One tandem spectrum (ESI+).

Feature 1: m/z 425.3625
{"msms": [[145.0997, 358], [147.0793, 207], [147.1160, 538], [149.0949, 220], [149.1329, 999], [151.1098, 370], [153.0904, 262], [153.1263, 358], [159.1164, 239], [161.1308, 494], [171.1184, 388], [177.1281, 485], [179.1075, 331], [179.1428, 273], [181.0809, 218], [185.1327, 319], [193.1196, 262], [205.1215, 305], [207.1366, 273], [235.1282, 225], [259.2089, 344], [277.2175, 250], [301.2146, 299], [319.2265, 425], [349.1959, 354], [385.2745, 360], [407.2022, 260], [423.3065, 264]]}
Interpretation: Tentative composition C26H49O4+. Eluted at 4.8 min.

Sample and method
Mass spectrometer: maXis
Study design: Synthetic mixtures of acyl esters were made by esterification with fatty acids of different chain lengths and analysed by LC-MS/MS to create reference MS/MS spectra. These spectra support reverse metabolomics searches of public data. No biological comparison is designed.
This injection: run type: standard; method: LC-MS/MS, maXis Q-ToF, positive mode; material: synthetic acyl ester mixture with fatty acid C20:3
Dataset: Synthetic mixtures of acyl esters
MassIVE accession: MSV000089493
